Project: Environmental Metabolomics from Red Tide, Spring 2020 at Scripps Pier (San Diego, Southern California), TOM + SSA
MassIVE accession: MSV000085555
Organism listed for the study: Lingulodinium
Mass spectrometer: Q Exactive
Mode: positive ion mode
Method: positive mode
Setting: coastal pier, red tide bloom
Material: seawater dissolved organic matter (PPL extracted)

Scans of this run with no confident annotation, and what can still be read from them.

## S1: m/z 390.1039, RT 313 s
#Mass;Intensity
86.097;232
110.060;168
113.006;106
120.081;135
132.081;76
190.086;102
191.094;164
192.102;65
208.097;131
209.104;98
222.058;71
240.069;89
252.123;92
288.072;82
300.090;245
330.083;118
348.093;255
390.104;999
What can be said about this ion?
Mass differences fit C2H2O to 348.093, C2H4O2 to 330.083. Ranked ion formulas (unconfirmed): C16H24NO6S2+ (95% of fragment height). Top candidate: [M+H]+ of C16H23NO6S2. Assuming C16H24NO6S2+: assigned ions: 348.093 C14H22NO5S2+, 330.083 C14H20NO4S2+, 300.090 C13H18NO5S+, 288.072 C12H18NO3S2+, 252.123 C13H18NO4+, 240.069 C11H14NO3S+, 222.058 C11H12NO2S+, 208.097 C11H14NO3+, 192.102 C11H14NO2+, 190.086 C11H12NO2+, 132.081 C9H10N+, 120.081 C8H10N+, 113.006 C5H5OS+, 110.060 C6H8NO+, 86.097 C5H12N+.

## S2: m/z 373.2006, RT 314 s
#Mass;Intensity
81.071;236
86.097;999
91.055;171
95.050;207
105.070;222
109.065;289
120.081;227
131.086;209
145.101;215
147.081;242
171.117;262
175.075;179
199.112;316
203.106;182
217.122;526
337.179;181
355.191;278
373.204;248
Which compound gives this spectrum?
Mass differences fit H2O to 355.191, 2 H2O to 337.179. Fragments with one fitting formula: 171.117 C13H15+, 145.101 C11H13+, 131.086 C10H11+, 120.081 C8H10N+, 109.065 C7H9O+, 105.070 C8H9+, 95.050 C6H7O+, 91.055 C7H7+, 86.097 C5H12N+.

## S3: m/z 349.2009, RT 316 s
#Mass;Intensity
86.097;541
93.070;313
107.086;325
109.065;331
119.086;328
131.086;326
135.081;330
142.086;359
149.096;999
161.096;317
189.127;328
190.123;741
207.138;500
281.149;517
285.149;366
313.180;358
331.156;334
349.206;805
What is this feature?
Mass differences fit 2 H2O to 313.180. Fragments with one fitting formula: 149.096 C10H13O+, 142.086 C7H12NO2+, 135.081 C9H11O+, 131.086 C10H11+, 119.086 C9H11+, 109.065 C7H9O+, 107.086 C8H11+, 93.070 C7H9+, 86.097 C5H12N+.

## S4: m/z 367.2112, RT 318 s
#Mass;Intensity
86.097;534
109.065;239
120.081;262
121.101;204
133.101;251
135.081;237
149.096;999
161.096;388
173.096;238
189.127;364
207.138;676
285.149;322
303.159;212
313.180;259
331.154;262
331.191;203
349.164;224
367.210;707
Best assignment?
Mass differences fit 2 H2O to 331.191, 3 H2O to 313.180. Fragments with one fitting formula: 149.096 C10H13O+, 135.081 C9H11O+, 133.101 C10H13+, 121.101 C9H13+, 120.081 C8H10N+, 109.065 C7H9O+, 86.097 C5H12N+.

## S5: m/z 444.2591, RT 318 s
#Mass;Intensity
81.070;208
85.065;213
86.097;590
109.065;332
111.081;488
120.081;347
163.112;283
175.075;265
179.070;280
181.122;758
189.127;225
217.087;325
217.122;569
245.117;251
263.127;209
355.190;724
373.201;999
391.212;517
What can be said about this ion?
Ranked ion formulas (unconfirmed): C22H38NO8+ (92% of fragment height). Assuming C22H38NO8+: peaks explained: 391.212 C22H31O6+, 373.201 C22H29O5+, 355.190 C22H27O4+, 217.122 C14H17O2+, 217.087 C13H13O3+, 189.127 C13H17O+, 181.122 C11H17O2+, 179.070 C10H11O3+, 175.075 C11H11O2+, 163.112 C11H15O+, 111.081 C7H11O+, 109.065 C7H9O+, 85.065 C5H9O+, 81.070 C6H9+.

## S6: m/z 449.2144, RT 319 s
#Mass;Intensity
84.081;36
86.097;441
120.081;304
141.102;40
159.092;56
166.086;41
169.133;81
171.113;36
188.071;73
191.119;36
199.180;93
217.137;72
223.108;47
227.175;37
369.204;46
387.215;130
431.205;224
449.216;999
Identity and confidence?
Mass differences fit H2O to 431.205. Fragments with one fitting formula: 171.113 C8H15N2O2+, 169.133 C9H17N2O+, 159.092 C10H11N2+, 141.102 C7H13N2O+, 120.081 C8H10N+, 86.097 C5H12N+, 84.081 C5H10N+. Ranked ion formulas (unconfirmed): C20H29N6O6+ (92% of fragment height).

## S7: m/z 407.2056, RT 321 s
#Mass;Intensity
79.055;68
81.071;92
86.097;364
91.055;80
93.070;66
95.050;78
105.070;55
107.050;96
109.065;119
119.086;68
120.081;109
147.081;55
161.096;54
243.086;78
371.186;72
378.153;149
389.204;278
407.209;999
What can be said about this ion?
Mass differences fit 2 H2O to 371.186. Fragments with one fitting formula: 120.081 C8H10N+, 119.086 C9H11+, 109.065 C7H9O+, 107.050 C7H7O+, 105.070 C8H9+, 95.050 C6H7O+, 93.070 C7H9+, 91.055 C7H7+, 86.097 C5H12N+.

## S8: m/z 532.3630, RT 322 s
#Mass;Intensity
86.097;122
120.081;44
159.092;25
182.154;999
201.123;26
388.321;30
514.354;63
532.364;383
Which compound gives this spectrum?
Best ion formula, uncertain: C31H50NO6+.
Annotated peaks: 86.097 = C5H12N+ | 120.081 = C8H10N+ | 182.154 = C11H20NO+ | 514.354 = C31H48NO5+ loss of H2O | 532.364 = precursor
